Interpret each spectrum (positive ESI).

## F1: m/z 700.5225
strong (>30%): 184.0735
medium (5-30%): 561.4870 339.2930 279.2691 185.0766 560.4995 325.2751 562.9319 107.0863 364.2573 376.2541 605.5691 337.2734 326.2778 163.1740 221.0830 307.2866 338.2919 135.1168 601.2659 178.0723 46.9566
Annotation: By mass alone: 135.1168 C10H15+, 107.0863 C8H11+. No formula scored well. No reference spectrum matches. It comes off at 9.5 min.

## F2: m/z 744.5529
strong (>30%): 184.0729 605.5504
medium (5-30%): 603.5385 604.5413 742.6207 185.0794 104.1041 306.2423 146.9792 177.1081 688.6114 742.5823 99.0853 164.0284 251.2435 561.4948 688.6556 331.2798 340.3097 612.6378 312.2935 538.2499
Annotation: Best ion formula, uncertain: C41H79NO8P+. It comes off at 10.8 min.

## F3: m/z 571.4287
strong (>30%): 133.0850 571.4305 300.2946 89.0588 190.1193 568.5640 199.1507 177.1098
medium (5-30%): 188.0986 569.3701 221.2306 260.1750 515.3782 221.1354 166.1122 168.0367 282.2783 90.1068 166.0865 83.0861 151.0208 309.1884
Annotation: By mass alone: 89.0588 C4H9O2+, 83.0861 C6H11+. No formula scored well. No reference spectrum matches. It comes off at 9.6 min.

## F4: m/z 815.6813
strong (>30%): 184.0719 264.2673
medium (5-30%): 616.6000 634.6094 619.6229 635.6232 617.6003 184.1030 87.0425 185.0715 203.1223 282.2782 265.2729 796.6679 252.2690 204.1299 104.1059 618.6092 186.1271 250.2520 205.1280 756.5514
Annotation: By mass alone: 104.1059 C5H14NO+, 87.0425 C4H7O2+. No formula scored well. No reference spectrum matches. It comes off at 10.7 min.

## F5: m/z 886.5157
strong (>30%): 119.0850 [C9H11+] 427.2541 [C19H39O10+] 428.2505 [C18H38NO10+]
medium (5-30%): 539.2814 [C28H43O10+] 91.0550 [C7H7+] 120.0929 318.2483 151.1473 [C11H19+] 417.3310 157.0970 573.3079 [C25H49O14+] 206.1406 293.2208 306.9841 495.2103 383.3831 406.1982 [C25H28NO4+] 198.9802 271.1328 [C17H19O3+] 338.6510 584.5539 843.4766 [C43H71O16+]
Annotation: Best ion formula, uncertain: C45H76NO16+. Confidence 0.57. It comes off at 11.6 min.

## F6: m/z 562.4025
strong (>30%): 282.2796 [C18H36NO+] 310.3091 [C20H40NO+] 299.3077 559.5177
medium (5-30%): 327.3333 281.2912 560.5173 309.3250 475.2987 [C28H44O4P+] 283.2826 311.3138 307.1100 363.1732 [C20H28O4P+] 419.2410 101.0698 200.1507 236.2092 364.1712 426.9851 246.1273 [C18H16N+] 190.0119 208.1284
Annotation: Best ion formula, uncertain: C33H57NO4P+. Confidence 0.52. It comes off at 10.4 min.
Candidates for C33H53O4P [M+NH4]+, with the chance of each: bis(2,4-ditert-butylphenyl) pentyl phosphate, CCCCCOP(=O)(Oc1ccc(C(C)(C)C)cc1C(C)(C)C)Oc1ccc(C(C)(C)C)cc1C(C)(C)C 0.12; something else 0.88

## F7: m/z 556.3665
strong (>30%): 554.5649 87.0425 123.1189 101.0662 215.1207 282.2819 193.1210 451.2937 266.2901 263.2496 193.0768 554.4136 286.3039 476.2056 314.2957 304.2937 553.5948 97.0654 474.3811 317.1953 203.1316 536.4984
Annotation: By mass alone: 97.0654 C6H9O+, 87.0425 C4H7O2+. No formula scored well. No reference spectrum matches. It comes off at 10.9 min.

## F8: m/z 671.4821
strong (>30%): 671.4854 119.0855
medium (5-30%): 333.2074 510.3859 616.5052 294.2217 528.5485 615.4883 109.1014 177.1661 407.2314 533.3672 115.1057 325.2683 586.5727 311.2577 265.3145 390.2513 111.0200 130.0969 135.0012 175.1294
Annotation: By mass alone: 119.0855 C9H11+, 109.1014 C8H13+. No formula scored well. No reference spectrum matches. It comes off at 10.7 min.

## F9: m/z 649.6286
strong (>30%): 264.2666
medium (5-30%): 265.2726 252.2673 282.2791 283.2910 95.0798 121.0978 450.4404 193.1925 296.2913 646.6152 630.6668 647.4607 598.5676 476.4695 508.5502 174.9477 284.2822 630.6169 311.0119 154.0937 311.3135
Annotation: A weak lead: Cer 42:2;O2, C42H81NO3, [M+H]+. What was isolated is the M+1 isotope of that ion. Confidence 0.53. It comes off at 12.8 min.

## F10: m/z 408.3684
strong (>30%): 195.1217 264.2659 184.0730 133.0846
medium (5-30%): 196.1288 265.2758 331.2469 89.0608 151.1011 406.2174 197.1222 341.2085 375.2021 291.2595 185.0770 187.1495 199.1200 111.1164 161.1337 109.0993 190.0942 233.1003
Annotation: By mass alone: 111.1164 C8H15+, 89.0608 C4H9O2+. No formula scored well. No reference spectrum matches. It comes off at 8.4 min.

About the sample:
Organism listed for the study: Homo sapiens
Acquired on: maXis
Preparation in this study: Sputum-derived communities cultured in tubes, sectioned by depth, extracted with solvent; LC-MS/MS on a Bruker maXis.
Material: sputum culture section
Treatment: tobramycin
Data set: 3D WinCF Tubes
Accession: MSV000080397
